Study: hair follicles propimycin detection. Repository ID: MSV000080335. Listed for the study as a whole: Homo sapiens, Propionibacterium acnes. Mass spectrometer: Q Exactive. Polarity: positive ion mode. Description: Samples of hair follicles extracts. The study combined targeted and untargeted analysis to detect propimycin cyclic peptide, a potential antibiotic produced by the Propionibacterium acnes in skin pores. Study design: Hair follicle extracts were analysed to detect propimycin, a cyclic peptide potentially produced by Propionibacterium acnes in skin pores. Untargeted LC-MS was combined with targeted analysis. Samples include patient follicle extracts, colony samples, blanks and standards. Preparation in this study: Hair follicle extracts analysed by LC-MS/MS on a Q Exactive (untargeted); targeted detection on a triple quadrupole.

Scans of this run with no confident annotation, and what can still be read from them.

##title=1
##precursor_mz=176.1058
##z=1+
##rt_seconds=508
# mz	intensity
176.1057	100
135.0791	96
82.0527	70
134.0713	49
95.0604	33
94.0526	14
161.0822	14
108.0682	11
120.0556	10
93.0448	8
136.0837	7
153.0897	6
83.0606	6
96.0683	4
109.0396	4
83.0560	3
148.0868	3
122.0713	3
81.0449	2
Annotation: Best ion formula, uncertain: C11H14NO+. This ion alone may not settle the call.

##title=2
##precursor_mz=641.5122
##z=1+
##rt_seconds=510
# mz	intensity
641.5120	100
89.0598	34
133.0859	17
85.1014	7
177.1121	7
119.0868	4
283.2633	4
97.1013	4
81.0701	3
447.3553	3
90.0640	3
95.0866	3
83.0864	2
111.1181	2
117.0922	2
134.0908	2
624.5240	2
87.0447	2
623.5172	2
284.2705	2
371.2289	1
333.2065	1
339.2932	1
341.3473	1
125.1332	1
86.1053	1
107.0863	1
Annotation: Low-mass fragments fit 97.1013 C7H13+, 89.0598 C4H9O2+, 87.0447 C4H7O2+, 85.1014 C6H13+, 83.0864 C6H11+, 81.0701 C6H9+. Often a marker: 89.0598 (polyethylene glycol unit); isomers are possible.

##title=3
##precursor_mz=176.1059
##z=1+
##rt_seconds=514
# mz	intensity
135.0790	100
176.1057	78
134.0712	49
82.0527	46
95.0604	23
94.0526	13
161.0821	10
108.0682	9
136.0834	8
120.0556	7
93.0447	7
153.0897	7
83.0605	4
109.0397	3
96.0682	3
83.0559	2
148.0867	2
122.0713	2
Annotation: Best ion formula, uncertain: C11H14NO+. The call may need more than this one scan.

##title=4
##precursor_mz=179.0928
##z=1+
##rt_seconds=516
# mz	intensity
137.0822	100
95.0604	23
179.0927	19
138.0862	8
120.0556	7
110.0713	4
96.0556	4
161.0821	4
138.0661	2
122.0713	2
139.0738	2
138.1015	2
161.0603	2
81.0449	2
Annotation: Ion C8H11N4O+, likely [M+H]+ of C8H10N4O; structure open.
Fragment ions: 179.0927 C8H11N4O+ precursor | 137.0822 C6H9N4+ (loss of C2H2O) | 120.0556 C6H6N3+ (loss of C2H5NO) | 110.0713 C5H8N3+ (loss of C3H3NO) | 96.0556 C4H6N3+ (loss of C4H5NO) | 95.0604 C5H7N2+ (loss of C3H4N2O)

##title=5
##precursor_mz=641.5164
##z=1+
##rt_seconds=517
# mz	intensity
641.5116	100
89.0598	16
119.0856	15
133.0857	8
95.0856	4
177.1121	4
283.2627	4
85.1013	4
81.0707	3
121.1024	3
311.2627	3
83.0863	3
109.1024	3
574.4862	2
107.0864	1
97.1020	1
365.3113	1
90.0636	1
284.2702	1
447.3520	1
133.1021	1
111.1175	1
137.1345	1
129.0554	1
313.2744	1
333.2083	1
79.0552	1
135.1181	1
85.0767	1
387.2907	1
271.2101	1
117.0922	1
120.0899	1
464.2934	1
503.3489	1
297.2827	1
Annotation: Low-mass fragments fit 133.1021 C10H13+, 119.0856 C9H11+, 111.1175 C8H15+, 107.0864 C8H11+, 97.1020 C7H13+, 95.0856 C7H11+, 89.0598 C4H9O2+, 85.1013 C6H13+, 83.0863 C6H11+, 81.0707 C6H9+. Often a marker: 89.0598 (polyethylene glycol unit); isomers are possible.

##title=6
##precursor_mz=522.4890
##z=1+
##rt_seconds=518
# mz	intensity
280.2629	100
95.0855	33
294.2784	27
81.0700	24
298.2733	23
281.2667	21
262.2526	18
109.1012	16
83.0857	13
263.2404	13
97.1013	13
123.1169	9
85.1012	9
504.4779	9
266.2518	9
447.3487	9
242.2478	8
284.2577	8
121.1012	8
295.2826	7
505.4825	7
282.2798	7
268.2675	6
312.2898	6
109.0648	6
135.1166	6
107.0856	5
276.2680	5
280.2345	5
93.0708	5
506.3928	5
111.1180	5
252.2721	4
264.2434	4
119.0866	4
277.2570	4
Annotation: Ion formula C33H64NO3+; adduct and structure open.
Fragment ions: 504.4779 C33H62NO2+ (loss of H2O) | 312.2898 C19H38NO2+ | 298.2733 C18H36NO2+ | 294.2784 C19H36NO+ | 284.2577 C17H34NO2+ | 282.2798 C18H36NO+ | 280.2629 C18H34NO+ | 276.2680 C19H34N+ | 262.2526 C18H32N+ | 242.2478 C15H32NO+ | 109.1012 C8H13+ | 109.0648 C7H9O+ | 107.0856 C8H11+ | 97.1013 C7H13+ | 95.0855 C7H11+ | 93.0708 C7H9+ | 85.1012 C6H13+ | 83.0857 C6H11+ | 81.0700 C6H9+

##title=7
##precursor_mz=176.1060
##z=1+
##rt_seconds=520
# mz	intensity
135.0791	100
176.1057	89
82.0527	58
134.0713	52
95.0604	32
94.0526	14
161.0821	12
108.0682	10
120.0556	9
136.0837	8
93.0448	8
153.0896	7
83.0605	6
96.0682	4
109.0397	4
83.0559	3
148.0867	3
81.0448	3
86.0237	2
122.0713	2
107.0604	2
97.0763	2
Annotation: Low-mass fragments fit 134.0713 C7H8N3+, 120.0556 C6H6N3+.

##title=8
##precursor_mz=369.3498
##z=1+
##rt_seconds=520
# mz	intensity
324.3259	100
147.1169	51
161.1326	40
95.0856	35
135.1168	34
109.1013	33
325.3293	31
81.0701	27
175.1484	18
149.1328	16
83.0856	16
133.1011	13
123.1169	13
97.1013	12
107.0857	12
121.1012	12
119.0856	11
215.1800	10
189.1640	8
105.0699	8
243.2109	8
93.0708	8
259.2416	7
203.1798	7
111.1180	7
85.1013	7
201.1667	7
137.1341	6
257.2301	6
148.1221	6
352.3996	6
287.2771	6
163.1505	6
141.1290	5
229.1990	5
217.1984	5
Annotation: Ion formula C27H45+; adduct and structure open.
Structure candidates, most likely first: Cholesterol, CC(C)CCCC(C)C1CCC2C3CC=C4CC(O)CCC4(C)C3CCC12C as [M+H-H2O]+, p=0.29 | 5-beta-cholestan-3-beta,6-beta-diol, CC(C)CCCC(C)C1CCC2C3CC(O)C4CC(O)CCC4(C)C3CCC12C as [M+H-2H2O]+, p=0.10 | CC(C)CCCC(C)C1CCC2C3CCC4CC(O)CC(O)C4(C)C3CCC12C as [M+H-2H2O]+, p=0.05 | 5beta-cholestane-3alpha,7alpha-diol, CC(C)CCCC(C)C1CCC2C3C(O)CC4CC(O)CCC4(C)C3CCC12C as [M+H-2H2O]+, p=0.04 | 5alpha-Hydroxycholesterol, CC(C)CCCC(C)C1CCC2C3CCC4(O)CC(O)CCC4(C)C3CCC12C as [M+H-2H2O]+, p=0.03 | not listed, p=0.49
Fragment ions: 259.2416 C19H31+ | 243.2109 C18H27+ | 215.1800 C16H23+ | 203.1798 C15H23+ | 189.1640 C14H21+ | 175.1484 C13H19+ | 161.1326 C12H17+ | 147.1169 C11H15+ | 133.1011 C10H13+ | 119.0856 C9H11+ | 109.1013 C8H13+ | 107.0857 C8H11+ | 105.0699 C8H9+ | 97.1013 C7H13+ | 95.0856 C7H11+ | 93.0708 C7H9+ | 85.1013 C6H13+ | 83.0856 C6H11+ | 81.0701 C6H9+

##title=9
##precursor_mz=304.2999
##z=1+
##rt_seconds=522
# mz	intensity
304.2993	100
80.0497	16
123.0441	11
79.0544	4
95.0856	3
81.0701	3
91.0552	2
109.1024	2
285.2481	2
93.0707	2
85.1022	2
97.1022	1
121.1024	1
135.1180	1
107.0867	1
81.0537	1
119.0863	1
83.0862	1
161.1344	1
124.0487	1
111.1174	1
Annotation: [M]+ of C21H38N; a weak lead is Cetylpyridinium, CCCCCCCCCCCCCCCC[n+]1ccccc1 or something close to it.
Structure candidates, most likely first: Cetylpyridinium, CCCCCCCCCCCCCCCC[n+]1ccccc1 as [M]+, p=0.56 | CCCCCCCCCCCCCNCCc1ccccc1 as [M+H]+, p=0.10 | CCCCCCCCCCCCNC(C)Cc1ccccc1 as [M+H]+, p=0.08 | not listed, p=0.26
Fragment ions: 304.2993 C21H38N+ precursor | 119.0863 C9H11+ | 95.0856 C7H11+ | 93.0707 C7H9+ | 91.0552 C7H7+ | 83.0862 C6H11+ | 81.0701 C6H9+ | 80.0497 C5H6N+ | 79.0544 C6H7+

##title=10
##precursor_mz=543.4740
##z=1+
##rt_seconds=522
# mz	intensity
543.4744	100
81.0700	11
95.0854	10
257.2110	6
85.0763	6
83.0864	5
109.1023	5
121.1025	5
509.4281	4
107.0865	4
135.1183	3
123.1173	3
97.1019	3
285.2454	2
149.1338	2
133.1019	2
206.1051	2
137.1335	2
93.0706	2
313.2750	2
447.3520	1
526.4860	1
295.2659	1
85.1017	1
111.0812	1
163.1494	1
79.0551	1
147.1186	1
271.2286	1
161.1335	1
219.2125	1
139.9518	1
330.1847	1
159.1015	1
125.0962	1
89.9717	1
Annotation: Low-mass fragments fit 133.1019 C10H13+, 125.0962 C8H13O+, 111.0812 C7H11O+, 97.1019 C7H13+, 95.0854 C7H11+, 93.0706 C7H9+, 85.1017 C6H13+, 85.0763 C4H9N2+, 83.0864 C6H11+, 81.0700 C6H9+, 79.0551 C6H7+. Candidate ion formulas, none certain: C31H63N2O5+ (63% of fragment height).

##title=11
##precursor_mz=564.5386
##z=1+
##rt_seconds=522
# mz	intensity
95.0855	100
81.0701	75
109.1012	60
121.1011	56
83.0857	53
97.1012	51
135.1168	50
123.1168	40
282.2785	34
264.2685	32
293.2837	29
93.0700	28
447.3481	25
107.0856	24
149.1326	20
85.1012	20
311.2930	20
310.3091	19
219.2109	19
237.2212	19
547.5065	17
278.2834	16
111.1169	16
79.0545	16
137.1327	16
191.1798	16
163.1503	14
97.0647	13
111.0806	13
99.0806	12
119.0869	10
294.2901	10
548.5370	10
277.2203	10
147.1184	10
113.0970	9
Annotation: Low-mass fragments fit 137.1327 C10H17+, 113.0970 C7H13O+, 111.1169 C8H15+, 111.0806 C7H11O+, 109.1012 C8H13+, 107.0856 C8H11+, 99.0806 C6H11O+, 97.1012 C7H13+, 95.0855 C7H11+, 93.0700 C7H9+, 85.1012 C6H13+, 83.0857 C6H11+, 81.0701 C6H9+, 79.0545 C6H7+.

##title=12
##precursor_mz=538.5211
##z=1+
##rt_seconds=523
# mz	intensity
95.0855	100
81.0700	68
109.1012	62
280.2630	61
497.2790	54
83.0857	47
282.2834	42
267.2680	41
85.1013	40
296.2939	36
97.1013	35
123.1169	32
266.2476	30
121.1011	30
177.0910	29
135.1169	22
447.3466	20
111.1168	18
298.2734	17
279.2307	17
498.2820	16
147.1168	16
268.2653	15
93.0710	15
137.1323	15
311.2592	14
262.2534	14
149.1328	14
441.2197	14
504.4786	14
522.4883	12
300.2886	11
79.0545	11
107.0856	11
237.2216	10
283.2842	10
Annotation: Candidate ion formulas, none certain: C34H68NO3+ (85% of fragment height). The first would be C34H67NO3 as [M+H]+. If C34H68NO3+: main product ions: 522.4883 C33H64NO3+, 504.4786 C33H62NO2+, 311.2592 C19H35O3+, 300.2886 C18H38NO2+, 298.2734 C18H36NO2+, 296.2939 C19H38NO+, 280.2630 C18H34NO+, 279.2307 C18H31O2+, 267.2680 C18H35O+, 266.2476 C17H32NO+, 262.2534 C18H32N+, 237.2216 C16H29O+, 147.1168 C11H15+, 137.1323 C10H17+, 111.1168 C8H15+, 109.1012 C8H13+, 107.0856 C8H11+, 97.1013 C7H13+, 95.0855 C7H11+, 85.1013 C6H13+, 83.0857 C6H11+, 81.0700 C6H9+, 79.0545 C6H7+.

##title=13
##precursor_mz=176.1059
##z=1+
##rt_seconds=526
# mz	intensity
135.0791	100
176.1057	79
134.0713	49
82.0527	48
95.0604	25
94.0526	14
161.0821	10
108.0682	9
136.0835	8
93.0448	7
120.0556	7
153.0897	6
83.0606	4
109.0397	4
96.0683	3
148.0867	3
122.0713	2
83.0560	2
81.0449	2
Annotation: Best ion formula, uncertain: C11H14NO+. The call may need more than this one scan.

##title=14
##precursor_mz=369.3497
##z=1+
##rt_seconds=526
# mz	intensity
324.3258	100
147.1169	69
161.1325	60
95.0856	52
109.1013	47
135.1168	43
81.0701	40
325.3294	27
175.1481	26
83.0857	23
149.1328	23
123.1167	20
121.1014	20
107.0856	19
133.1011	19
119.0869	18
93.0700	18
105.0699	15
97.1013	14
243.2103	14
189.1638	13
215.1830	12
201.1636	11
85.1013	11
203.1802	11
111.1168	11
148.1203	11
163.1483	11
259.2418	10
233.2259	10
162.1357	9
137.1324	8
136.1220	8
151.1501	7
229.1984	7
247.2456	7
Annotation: Low-mass fragments fit 163.1483 C12H19+, 161.1325 C12H17+, 147.1169 C11H15+, 137.1324 C10H17+, 133.1011 C10H13+, 111.1168 C8H15+, 109.1013 C8H13+, 107.0856 C8H11+, 105.0699 C8H9+, 97.1013 C7H13+, 95.0856 C7H11+, 93.0700 C7H9+, 85.1013 C6H13+, 83.0857 C6H11+, 81.0701 C6H9+.

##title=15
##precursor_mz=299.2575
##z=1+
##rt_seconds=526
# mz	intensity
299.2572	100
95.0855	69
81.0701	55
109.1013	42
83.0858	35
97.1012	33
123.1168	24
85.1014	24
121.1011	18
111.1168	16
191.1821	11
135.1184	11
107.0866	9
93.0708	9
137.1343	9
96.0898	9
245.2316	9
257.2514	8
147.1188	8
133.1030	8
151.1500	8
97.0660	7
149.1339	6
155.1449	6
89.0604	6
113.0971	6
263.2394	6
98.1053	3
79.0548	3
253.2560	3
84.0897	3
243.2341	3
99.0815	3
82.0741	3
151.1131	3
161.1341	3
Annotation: Best ion formula, uncertain: C18H35O3+.
Fragment ions: 299.2572 C18H35O3+ precursor | 113.0971 C7H13O+ | 111.1168 C8H15+ | 109.1013 C8H13+ | 99.0815 C6H11O+ | 97.1012 C7H13+ | 95.0855 C7H11+ | 93.0708 C7H9+ | 85.1014 C6H13+ | 83.0858 C6H11+ | 81.0701 C6H9+ | 79.0548 C6H7+

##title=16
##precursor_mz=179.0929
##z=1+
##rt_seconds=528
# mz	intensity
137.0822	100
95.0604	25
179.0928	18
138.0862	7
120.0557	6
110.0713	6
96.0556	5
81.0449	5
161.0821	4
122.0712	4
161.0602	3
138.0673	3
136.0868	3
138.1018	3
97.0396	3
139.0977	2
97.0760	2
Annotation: Ion C8H11N4O+, likely [M+H]+ of C8H10N4O; structure open.
Fragment ions: 179.0928 C8H11N4O+ precursor | 161.0821 C8H9N4+ (loss of H2O) | 137.0822 C6H9N4+ (loss of C2H2O) | 120.0557 C6H6N3+ (loss of C2H5NO) | 110.0713 C5H8N3+ (loss of C3H3NO) | 96.0556 C4H6N3+ (loss of C4H5NO) | 95.0604 C5H7N2+ (loss of C3H4N2O) | 81.0449 C4H5N2+ (loss of C4H6N2O)
